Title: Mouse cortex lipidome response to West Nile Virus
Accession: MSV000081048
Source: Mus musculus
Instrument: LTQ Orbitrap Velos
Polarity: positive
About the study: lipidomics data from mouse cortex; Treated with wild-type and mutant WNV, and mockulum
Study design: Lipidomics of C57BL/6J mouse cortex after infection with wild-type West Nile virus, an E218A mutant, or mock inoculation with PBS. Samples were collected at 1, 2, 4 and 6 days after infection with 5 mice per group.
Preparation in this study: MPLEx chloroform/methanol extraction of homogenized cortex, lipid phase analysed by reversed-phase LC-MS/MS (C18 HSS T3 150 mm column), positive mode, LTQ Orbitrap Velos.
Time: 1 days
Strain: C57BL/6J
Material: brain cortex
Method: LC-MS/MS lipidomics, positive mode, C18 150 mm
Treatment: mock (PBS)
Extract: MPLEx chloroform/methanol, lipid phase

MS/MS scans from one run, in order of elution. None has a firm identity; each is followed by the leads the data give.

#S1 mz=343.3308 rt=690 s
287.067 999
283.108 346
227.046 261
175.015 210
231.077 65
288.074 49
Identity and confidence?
Ion formula probably C20H43N2O2+. A better scan would help confirm this.

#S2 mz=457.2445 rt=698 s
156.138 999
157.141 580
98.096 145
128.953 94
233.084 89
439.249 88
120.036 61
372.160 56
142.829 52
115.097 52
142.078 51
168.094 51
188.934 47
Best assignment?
By mass alone: 115.097 C4H11N4+, 98.096 C6H12N+. No confident formula. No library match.

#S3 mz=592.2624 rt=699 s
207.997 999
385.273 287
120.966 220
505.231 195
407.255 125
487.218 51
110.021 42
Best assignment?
Probably LPS 22:6, C28H44NO9P, as [M+Na]+.
Peaks: 110.021 C3H5NNaO2+; 207.997 C3H8NNaO6P+

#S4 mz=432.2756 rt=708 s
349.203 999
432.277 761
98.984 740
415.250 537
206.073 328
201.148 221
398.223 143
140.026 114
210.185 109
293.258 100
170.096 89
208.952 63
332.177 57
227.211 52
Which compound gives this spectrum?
Neutral losses: NH3 to 415.250. By mass alone: 170.096 C12H12N+. No confident formula. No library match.

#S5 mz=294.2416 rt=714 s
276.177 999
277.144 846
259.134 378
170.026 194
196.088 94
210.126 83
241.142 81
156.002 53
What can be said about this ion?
Composition C18H32NO2+; not identified further. A better scan would help confirm this. Much of the strong signal is not assigned to this ion.

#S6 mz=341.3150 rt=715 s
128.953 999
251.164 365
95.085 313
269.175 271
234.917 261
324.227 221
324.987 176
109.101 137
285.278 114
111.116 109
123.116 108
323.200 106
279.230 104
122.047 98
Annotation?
By mass alone: 123.116 C9H15+, 111.116 C8H15+, 109.101 C8H13+, 95.085 C7H11+. No confident formula. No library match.

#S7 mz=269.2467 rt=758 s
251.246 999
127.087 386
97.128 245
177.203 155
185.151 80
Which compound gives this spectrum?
Composition C17H33O2+; not identified further. A better scan would help confirm this. Much of the strong signal is not assigned to this ion.

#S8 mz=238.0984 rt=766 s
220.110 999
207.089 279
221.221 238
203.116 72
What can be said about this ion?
Composition C13H17ClNO+; not identified further. A better scan would help confirm this. Much of the strong signal is not assigned to this ion.

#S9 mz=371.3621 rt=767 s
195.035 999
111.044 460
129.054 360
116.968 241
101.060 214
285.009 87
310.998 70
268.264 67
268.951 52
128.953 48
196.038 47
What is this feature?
Ion formula probably C22H47N2O2+. A better scan would help confirm this. Much of the strong signal is not assigned to this ion.

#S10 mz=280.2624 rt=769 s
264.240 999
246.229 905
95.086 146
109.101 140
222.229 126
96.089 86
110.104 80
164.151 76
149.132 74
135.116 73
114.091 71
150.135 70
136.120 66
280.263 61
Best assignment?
Composition C18H34NO+; not identified further. A better scan would help confirm this. Much of the strong signal is not assigned to this ion.

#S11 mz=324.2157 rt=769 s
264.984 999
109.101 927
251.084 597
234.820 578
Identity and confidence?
Ion formula probably C18H30NO4+.

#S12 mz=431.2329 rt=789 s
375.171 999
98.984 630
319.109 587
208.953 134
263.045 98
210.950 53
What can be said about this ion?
Neutral losses: C4H8 to 375.171. Tentative formulas, best first: C25H36O4P+ (71% of fragment height). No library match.

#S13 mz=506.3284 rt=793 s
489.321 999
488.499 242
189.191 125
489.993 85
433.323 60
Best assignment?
Ion formula probably C29H47NO4P+. What was isolated is the M+2 isotope of that ion.

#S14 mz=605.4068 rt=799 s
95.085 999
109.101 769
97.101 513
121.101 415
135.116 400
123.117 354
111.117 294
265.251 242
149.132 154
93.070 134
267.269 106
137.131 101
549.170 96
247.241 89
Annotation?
By mass alone: 149.132 C11H17+, 135.116 C10H15+, 123.117 C9H15+, 121.101 C9H13+, 111.117 C8H15+, 109.101 C8H13+, 97.101 C7H13+, 95.085 C7H11+, 93.070 C7H9+. Tentative formulas, best first: C32H61O8S+ (81% of fragment height). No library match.

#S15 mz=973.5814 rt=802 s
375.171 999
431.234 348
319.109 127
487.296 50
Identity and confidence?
Ion formula probably C58H87O8P2+.
Peaks: 319.109 C17H20O4P+; 375.171 C21H28O4P+
Possible structures for C29H43O4P [2M+H]+ (probability): CC(C)(C)c1cc2c(c(C(C)(C)C)c1)OP(=O)(O)Oc1c(cc(C(C)(C)C)cc1C(C)(C)C)C2, p=30%; something else, p=70%

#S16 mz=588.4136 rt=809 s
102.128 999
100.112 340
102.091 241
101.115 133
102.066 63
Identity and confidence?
By mass alone: 102.128 C6H16N+, 102.091 C5H12NO+, 100.112 C6H14N+. Tentative formulas, best first: C37H54N3O3+ (63% of fragment height). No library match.

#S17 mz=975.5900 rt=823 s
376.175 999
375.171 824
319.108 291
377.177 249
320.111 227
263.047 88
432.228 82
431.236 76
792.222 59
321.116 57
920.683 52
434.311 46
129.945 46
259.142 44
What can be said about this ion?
Ion formula probably C58H87O8P2+. What was isolated is the M+2 isotope of that ion.

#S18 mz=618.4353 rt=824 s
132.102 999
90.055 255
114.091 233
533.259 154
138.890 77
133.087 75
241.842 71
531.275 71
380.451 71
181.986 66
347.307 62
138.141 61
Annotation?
By mass alone: 114.091 C6H12NO+, 90.055 C3H8NO2+. No confident formula. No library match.

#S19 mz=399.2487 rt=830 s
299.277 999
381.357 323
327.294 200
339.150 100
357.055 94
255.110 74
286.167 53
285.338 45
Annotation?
Composition C18H40O7P+; not identified further. A better scan would help confirm this.

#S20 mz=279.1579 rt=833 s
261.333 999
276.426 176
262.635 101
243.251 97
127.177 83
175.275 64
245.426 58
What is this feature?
Composition C16H23O4+; not identified further. A better scan would help confirm this. Much of the strong signal is not assigned to this ion.

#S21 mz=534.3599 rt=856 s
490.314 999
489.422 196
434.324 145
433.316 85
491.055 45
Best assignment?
Tentative formulas, best first: C27H52NO9+ (65% of fragment height). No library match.

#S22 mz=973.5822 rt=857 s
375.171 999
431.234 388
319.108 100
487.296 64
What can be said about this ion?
Ion formula probably C58H87O8P2+.
Peaks: 319.108 C17H20O4P+; 375.171 C21H28O4P+
Possible structures for C29H43O4P [2M+H]+ (probability): CC(C)(C)c1cc2c(c(C(C)(C)C)c1)OP(=O)(O)Oc1c(cc(C(C)(C)C)cc1C(C)(C)C)C2, p=30%; something else, p=70%

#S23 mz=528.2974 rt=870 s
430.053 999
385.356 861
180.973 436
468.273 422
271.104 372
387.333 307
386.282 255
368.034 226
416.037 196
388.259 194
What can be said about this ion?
Ion formula probably C27H45NO7P+. What was isolated is the M+2 isotope of that ion.

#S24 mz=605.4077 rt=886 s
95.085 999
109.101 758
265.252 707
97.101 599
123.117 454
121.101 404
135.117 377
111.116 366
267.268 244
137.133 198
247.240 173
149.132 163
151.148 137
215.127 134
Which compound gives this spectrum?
By mass alone: 151.148 C11H19+, 149.132 C11H17+, 137.133 C10H17+, 135.117 C10H15+, 123.117 C9H15+, 121.101 C9H13+, 111.116 C8H15+, 109.101 C8H13+, 97.101 C7H13+, 95.085 C7H11+. No confident formula. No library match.

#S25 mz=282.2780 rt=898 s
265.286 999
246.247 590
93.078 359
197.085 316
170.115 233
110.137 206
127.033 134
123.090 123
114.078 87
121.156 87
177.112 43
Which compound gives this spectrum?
Ion formula probably C18H36NO+. Much of the strong signal is not assigned to this ion.

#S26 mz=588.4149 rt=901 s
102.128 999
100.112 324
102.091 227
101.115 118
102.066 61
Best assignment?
By mass alone: 102.128 C6H16N+, 102.066 C3H8N3O+, 100.112 C6H14N+. No confident formula. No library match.

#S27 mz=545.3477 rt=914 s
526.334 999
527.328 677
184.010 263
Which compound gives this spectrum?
Ion formula probably C31H50N2O4P+. Another ion of the same compound would help confirm this.

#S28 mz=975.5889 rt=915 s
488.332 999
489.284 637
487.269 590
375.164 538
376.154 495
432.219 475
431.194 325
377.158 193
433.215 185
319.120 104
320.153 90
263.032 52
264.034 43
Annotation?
Ion formula probably C58H87O8P2+. What was isolated is the M+2 isotope of that ion.

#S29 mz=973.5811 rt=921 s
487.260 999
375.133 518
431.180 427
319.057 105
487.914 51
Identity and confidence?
Ion formula probably C58H87O8P2+. A better scan would help confirm this.
Possible structures for C29H43O4P [2M+H]+ (probability): CC(C)(C)c1cc2c(c(C(C)(C)C)c1)OP(=O)(O)Oc1c(cc(C(C)(C)C)cc1C(C)(C)C)C2, p=30%; something else, p=70%
